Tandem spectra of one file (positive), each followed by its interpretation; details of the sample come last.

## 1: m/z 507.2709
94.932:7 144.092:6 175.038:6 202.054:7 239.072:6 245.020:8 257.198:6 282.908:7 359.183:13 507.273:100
Likely CCCc1ccc(C2OC(C(O)CO)C3OC(c4ccc(CCC)cc4)OC(CCC)C3O2)cc1 (C29H40O6, [M+Na]+). This ion alone may not settle the call. (p = 0.74). tR 7.0 min.
Assigned peaks: 175.038: C8H8NaO3+ | 239.072: C15H11O3+ | 359.183: C19H28NaO5+ | 507.273: precursor

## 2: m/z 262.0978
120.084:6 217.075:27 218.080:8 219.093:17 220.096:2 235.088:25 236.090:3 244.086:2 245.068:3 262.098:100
Tentatively 10H-indolo[3,2-b]quinoline-11-carboxamide, NC(=O)c1c2ccccc2nc2c1[nH]c1ccccc12 (C16H11N3O, [M+H]+). (p = 0.51). tR 2.9 min.
Assigned peaks: 217.075: C15H9N2+ | 219.093: C15H11N2+ | 235.088: C15H11N2O+ | 244.086: C16H10N3+ | 262.098: precursor
Ranked candidates for C16H11N3O [M+H]+: 10H-indolo[3,2-b]quinoline-11-carboxamide, NC(=O)c1c2ccccc2nc2c1[nH]c1ccccc12: 51% | not listed: 49%

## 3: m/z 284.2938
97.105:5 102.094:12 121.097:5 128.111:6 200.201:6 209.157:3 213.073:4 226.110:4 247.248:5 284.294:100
Best ion formula, uncertain: C18H38NO+. tR 7.8 min.

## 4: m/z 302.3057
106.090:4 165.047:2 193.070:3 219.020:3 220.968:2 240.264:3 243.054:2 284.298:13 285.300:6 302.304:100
C18H40NO2+; most likely C18H39NO2 as [M+H]+. No structure assigned. tR 5.5 min.

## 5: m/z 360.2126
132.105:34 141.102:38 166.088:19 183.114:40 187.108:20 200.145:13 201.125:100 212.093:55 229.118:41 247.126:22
Best ion formula, uncertain: C16H30N3O6+. (p = 0.59). tR 2.9 min.
Assigned peaks: 141.102: C7H13N2O+ | 166.088: C9H12NO2+ | 183.114: C9H15N2O2+ | 187.108: C8H15N2O3+ | 200.145: C14H18N+ | 201.125: C9H17N2O3+ | 212.093: C10H14NO4+ | 229.118: C10H17N2O4+
Ranked candidates for C16H29N3O6 [M+H]+: Asp-Ile-Ile, CCC(C)C(NC(=O)C(NC(=O)C(N)CC(=O)O)C(C)CC)C(=O)O: 20% | Asp-Ile-Leu, CCC(C)C(NC(=O)C(N)CC(=O)O)C(=O)NC(CC(C)C)C(=O)O: 9% | Asp-Leu-Leu, CC(C)CC(NC(=O)C(CC(C)C)NC(=O)C(N)CC(=O)O)C(=O)O: 7% | Leu-Asp-Leu, CC(C)CC(N)C(=O)NC(CC(=O)O)C(=O)NC(CC(C)C)C(=O)O: 5% | Asp-Leu-Ile, CCC(C)C(NC(=O)C(CC(C)C)NC(=O)C(N)CC(=O)O)C(=O)O: 4% | not listed: 55%

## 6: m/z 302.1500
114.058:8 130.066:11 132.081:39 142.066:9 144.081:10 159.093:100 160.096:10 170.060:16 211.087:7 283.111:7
[M+H]+ of C16H19N3O3; probably trp-pro, NC(Cc1c[nH]c2ccccc12)C(=O)N1CCCC1C(=O)O or a near isomer. Class: Carboxylic acids and derivatives. (p = 0.82). tR 2.7 min.
Assigned peaks: 130.066: C9H8N+ | 132.081: C9H10N+ | 142.066: C10H8N+ | 144.081: C10H10N+ | 159.093: C10H11N2+ | 170.060: C11H8NO+ | 211.087: C13H11N2O+
Ranked candidates for C16H19N3O3 [M+H]+: trp-pro, NC(Cc1c[nH]c2ccccc12)C(=O)N1CCCC1C(=O)O: 82% | not listed: 18%

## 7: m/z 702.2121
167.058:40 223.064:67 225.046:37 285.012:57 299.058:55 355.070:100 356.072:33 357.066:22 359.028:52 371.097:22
Reads as siloxane background ion. (p = 0.95). tR 8.7 min.

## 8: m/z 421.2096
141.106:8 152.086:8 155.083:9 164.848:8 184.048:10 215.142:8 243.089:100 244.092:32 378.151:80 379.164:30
Precursor loses C3H6 to 379.164. tR 3.6 min.

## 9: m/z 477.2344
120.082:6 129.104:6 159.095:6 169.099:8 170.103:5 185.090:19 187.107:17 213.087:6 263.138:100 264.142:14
Best ion formula, uncertain: C23H33N4O7+. (p = 0.59). tR 3.0 min.
Assigned peaks: 120.082: C8H10N+ | 129.104: C6H13N2O+ | 169.099: C8H13N2O2+ | 187.107: C8H15N2O3+ | 213.087: C9H13N2O4+ | 263.138: C14H19N2O3+

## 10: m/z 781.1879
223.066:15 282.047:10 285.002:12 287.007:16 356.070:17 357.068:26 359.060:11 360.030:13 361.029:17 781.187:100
Reads as siloxane background ion. A better scan would help confirm this. (p = 0.93). tR 9.0 min.

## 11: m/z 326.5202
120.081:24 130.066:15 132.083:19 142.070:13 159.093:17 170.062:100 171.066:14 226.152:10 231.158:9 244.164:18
Low-mass fragments fit 120.081 C8H10N+. Possible markers: 120.081 (phenylalanine immonium). tR 2.9 min.

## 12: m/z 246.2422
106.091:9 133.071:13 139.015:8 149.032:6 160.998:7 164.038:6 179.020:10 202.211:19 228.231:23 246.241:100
Ion formula C14H32NO2+; adduct and structure open. tR 4.3 min.

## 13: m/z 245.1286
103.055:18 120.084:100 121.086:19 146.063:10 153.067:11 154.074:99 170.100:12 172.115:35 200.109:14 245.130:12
C14H17N2O2+; most likely C14H16N2O2 as [M+H]+. No structure assigned. Some main peaks are unassigned, so the spectrum may be mixed. tR 3.0 min.

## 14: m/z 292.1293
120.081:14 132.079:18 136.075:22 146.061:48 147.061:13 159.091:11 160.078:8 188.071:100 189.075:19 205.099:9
C14H18N3O4+; most likely C14H17N3O4 as [M+H]+. No structure assigned. Class: Carboxylic acids and derivatives. (p = 0.78). tR 1.5 min.
Assigned peaks: 120.081: C8H10N+ | 136.075: C8H10NO+ | 146.061: C9H8NO+ | 159.091: C10H11N2+ | 188.071: C11H10NO2+ | 205.099: C11H13N2O2+
Ranked candidates: NC(CO)C(=O)NC(Cc1c[nH]c2ccccc12)C(=O)O as [M+H]+: 38% | 2-(ethenoxycarbonylamino)-3-(1H-indol-3-yl)propanoic acid, C=COC(=O)NC(Cc1c[nH]c2ccccc12)C(=O)O as [M+NH4]+: 12% | not listed: 50%

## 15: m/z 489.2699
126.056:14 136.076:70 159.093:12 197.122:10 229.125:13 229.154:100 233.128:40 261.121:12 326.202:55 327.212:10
C25H37N4O6+; most likely C25H36N4O6 as [M+H]+. No structure assigned. Class: Polypeptides. A better scan would help confirm this. (p = 0.88). tR 3.0 min.
Assigned peaks: 126.056: C6H8NO2+ | 136.076: C8H10NO+ | 159.093: C10H11N2+ | 229.125: C15H17O2+ | 229.154: C11H21N2O3+ | 233.128: C13H17N2O2+ | 261.121: C9H17N4O5+

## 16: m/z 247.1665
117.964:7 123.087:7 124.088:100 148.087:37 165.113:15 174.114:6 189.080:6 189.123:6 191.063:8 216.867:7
Best ion formula, uncertain: C12H19N6+. (p = 0.74). tR 7.8 min.
Assigned peaks: 124.088: C6H10N3+ | 148.087: C8H10N3+ | 165.113: C8H13N4+

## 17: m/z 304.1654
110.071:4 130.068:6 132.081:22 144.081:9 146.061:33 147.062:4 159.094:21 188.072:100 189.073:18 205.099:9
[M+H]+ of C16H21N3O3; a weak lead is Val-trp, CC(C)C(N)C(=O)NC(Cc1c[nH]c2ccccc12)C(=O)O or something close to it. Class: Carboxylic acids and derivatives. (p = 0.61). tR 2.5 min.
Assigned peaks: 110.071: C5H8N3+ | 132.081: C9H10N+ | 144.081: C10H10N+ | 146.061: C9H8NO+ | 188.072: C11H10NO2+ | 205.099: C11H13N2O2+
Ranked candidates for C16H21N3O3 [M+H]+: Val-trp, CC(C)C(N)C(=O)NC(Cc1c[nH]c2ccccc12)C(=O)O: 61% | 2-(2-aminopentanoylamino)-3-(1H-indol-3-yl)propanoic acid, CCCC(N)C(=O)NC(Cc1c[nH]c2ccccc12)C(=O)O: 7% | tryptophylvaline, CC(C)C(NC(=O)C(N)Cc1c[nH]c2ccccc12)C(=O)O: 4% | not listed: 28%

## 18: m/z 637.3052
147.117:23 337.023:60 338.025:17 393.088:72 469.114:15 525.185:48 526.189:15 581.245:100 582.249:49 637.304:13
Best ion formula, uncertain: C33H51O8P2+. (p = 0.58). tR 7.5 min.
Assigned peaks: 147.117: C11H15+ | 393.088: C15H23O8P2+ | 525.185: C25H35O8P2+ | 581.245: C29H43O8P2+ | 637.304: precursor
Ranked candidates for C33H50O8P2 [M+H]+: CC(C)(C)c1ccc(OP2(=O)OCC3(CO2)COP(=O)(Oc2ccc(C(C)(C)C)cc2C(C)(C)C)OC3)c(C(C)(C)C)c1: 47% | not listed: 53%

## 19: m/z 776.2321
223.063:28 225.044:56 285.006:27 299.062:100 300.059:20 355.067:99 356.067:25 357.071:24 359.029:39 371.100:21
Reads as siloxane background ion. (p = 0.95). tR 9.0 min.

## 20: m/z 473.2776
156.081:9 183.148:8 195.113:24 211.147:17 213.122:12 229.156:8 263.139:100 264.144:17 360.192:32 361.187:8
C25H37N4O5+; most likely C25H36N4O5 as [M+H]+. No structure assigned. Class: Polypeptides. A better scan would help confirm this. (p = 0.89). tR 3.3 min.
Assigned peaks: 156.081: C11H10N+ | 195.113: C10H15N2O2+ | 211.147: C16H19+ | 213.122: C10H17N2O3+ | 229.156: C11H21N2O3+ | 263.139: C14H19N2O3+ | 360.192: C19H26N3O4+ | 361.187: C18H25N4O4+

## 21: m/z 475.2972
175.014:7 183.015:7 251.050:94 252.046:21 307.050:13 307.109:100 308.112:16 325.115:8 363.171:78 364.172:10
C28H44O4P+; most likely C28H43O4P as [M+H]+. No structure assigned. Class: Organic phosphoric acids and derivatives. (p = 0.88). tR 7.1 min.
Assigned peaks: 175.014: C6H8O4P+ | 307.109: C16H20O4P+ | 363.171: C20H28O4P+
Ranked candidates for C28H43O4P [M+H]+: bis(2,4-ditert-butylphenyl) hydrogen phosphate, CC(C)(C)c1ccc(OP(=O)(O)Oc2ccc(C(C)(C)C)cc2C(C)(C)C)c(C(C)(C)C)c1: 30% | bis(2,6-ditert-butylphenyl) hydrogen phosphate, CC(C)(C)c1cccc(C(C)(C)C)c1OP(=O)(O)Oc1c(C(C)(C)C)cccc1C(C)(C)C: 7% | CC(C)(C)CC(C)(C)c1ccc(OP(=O)(O)Oc2ccc(C(C)(C)CC(C)(C)C)cc2)cc1: 4% | bis(3,5-ditert-butylphenyl) hydrogen phosphate, CC(C)(C)c1cc(OP(=O)(O)Oc2cc(C(C)(C)C)cc(C(C)(C)C)c2)cc(C(C)(C)C)c1: 3% | not listed: 56%

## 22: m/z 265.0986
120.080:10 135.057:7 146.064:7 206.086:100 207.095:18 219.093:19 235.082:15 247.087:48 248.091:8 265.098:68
Likely Perlolyrine, OCc1ccc(-c2nccc3c2[nH]c2ccccc23)o1 (C16H12N2O2, [M+H]+). (p = 0.71). tR 3.3 min.
Assigned peaks: 135.057: C7H7N2O+ | 219.093: C15H11N2+ | 247.087: C16H11N2O+ | 265.098: precursor
Ranked candidates for C16H12N2O2 [M+H]+: Perlolyrine, OCc1ccc(-c2nccc3c2[nH]c2ccccc23)o1: 71% | not listed: 29%

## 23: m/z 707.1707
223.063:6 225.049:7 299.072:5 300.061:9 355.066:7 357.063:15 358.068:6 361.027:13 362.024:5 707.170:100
Reads as siloxane background ion. A better scan would help confirm this. (p = 0.93). tR 8.6 min.

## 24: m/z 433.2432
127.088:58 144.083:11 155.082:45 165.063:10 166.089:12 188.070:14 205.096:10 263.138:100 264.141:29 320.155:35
Best ion formula, uncertain: C22H33N4O5+. (p = 0.58). tR 3.2 min.
Assigned peaks: 127.088: C6H11N2O+ | 155.082: C7H11N2O2+ | 188.070: C11H10NO2+ | 263.138: C14H19N2O3+
Ranked candidates for C22H32N4O5 [M+H]+: CC(N)C(=O)NC(C(=O)N1CCCC1C(=O)NC(Cc1ccccc1)C(=O)O)C(C)C: 6% | CCC(C)C(N)C(=O)NCC(=O)N1CCCC1C(=O)NC(Cc1ccccc1)C(=O)O (in silico): 5% | CC(C)CC(N)C(=O)NCC(=O)N1CCCC1C(=O)NC(Cc1ccccc1)C(=O)O (in silico): 3% | not listed: 86%

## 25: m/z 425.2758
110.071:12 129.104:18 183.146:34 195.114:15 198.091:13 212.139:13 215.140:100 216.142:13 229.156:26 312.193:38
C21H37N4O5+; most likely C21H36N4O5 as [M+H]+. No structure assigned. Class: Polypeptides. A better scan would help confirm this. (p = 0.89). tR 2.8 min.
Assigned peaks: 110.071: C5H8N3+ | 129.104: C6H13N2O+ | 195.114: C10H15N2O2+ | 198.091: C13H12NO+ | 212.139: C10H18N3O2+ | 215.140: C10H19N2O3+ | 229.156: C11H21N2O3+ | 312.193: C15H26N3O4+
Ranked candidates for C21H36N4O5 [M+H]+: CCC(C)C(N)C(=O)N1CCCC1C(=O)N1CCCC1C(=O)NC(C(=O)O)C(C)C (in silico): 7% | CC(C)CC(N)C(=O)N1CCCC1C(=O)N1CCCC1C(=O)NC(C(=O)O)C(C)C (in silico): 4% | not listed: 89%

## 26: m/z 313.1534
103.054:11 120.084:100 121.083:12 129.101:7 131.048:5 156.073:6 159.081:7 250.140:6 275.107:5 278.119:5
C18H21N2O3+; most likely C18H20N2O3 as [M+H]+. No structure assigned. Some main peaks are unassigned, so the spectrum may be mixed. tR 3.1 min.

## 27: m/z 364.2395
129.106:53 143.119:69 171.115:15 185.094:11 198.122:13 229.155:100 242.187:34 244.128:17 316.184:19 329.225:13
Best ion formula, uncertain: C23H30N3O+. A better scan would help confirm this. tR 3.1 min.

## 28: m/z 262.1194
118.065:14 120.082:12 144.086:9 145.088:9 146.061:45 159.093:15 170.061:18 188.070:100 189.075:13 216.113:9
[M+H]+ of C13H15N3O3; a weak lead is Glycyl-tryptophan, NCC(=O)NC(Cc1c[nH]c2ccccc12)C(=O)O or something close to it. Class: Carboxylic acids and derivatives. (p = 0.69). tR 1.6 min.
Assigned peaks: 118.065: C8H8N+ | 120.082: C8H10N+ | 145.088: C7H13O3+ | 146.061: C9H8NO+ | 159.093: C10H11N2+ | 170.061: C11H8NO+ | 188.070: C11H10NO2+ | 216.113: C12H14N3O+
Ranked candidates for C13H15N3O3 [M+H]+: Glycyl-tryptophan, NCC(=O)NC(Cc1c[nH]c2ccccc12)C(=O)O: 69% | not listed: 31%

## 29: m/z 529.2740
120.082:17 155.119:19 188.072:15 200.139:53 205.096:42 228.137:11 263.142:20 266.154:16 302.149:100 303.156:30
C26H37N6O6+; most likely C26H36N6O6 as [M+H]+. No structure assigned. A better scan would help confirm this. (p = 0.90). tR 3.4 min.
Assigned peaks: 120.082: C8H10N+ | 155.119: C8H15N2O+ | 188.072: C11H10NO2+ | 200.139: C9H18N3O2+ | 266.154: C18H20NO+
Ranked candidates for C26H36N6O6 [M+H]+: CCC(C)C(NC(=O)C(N)CC(N)=O)C(=O)N1CCCC1C(=O)NC(Cc1c[nH]c2ccccc12)C(=O)O (in silico): 11% | CC(C)CC(NC(=O)C(N)CC(N)=O)C(=O)N1CCCC1C(=O)NC(Cc1c[nH]c2ccccc12)C(=O)O (in silico): 3% | not listed: 86%

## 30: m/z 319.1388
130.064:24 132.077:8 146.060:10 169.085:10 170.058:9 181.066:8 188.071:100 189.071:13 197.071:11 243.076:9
Best ion formula, uncertain: C14H23O8+. This spectrum alone may not be enough to confirm it. Some main peaks are unassigned, so the spectrum may be mixed. tR 1.6 min.

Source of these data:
Instrument: maXis
Sample: run type: blank
Dataset: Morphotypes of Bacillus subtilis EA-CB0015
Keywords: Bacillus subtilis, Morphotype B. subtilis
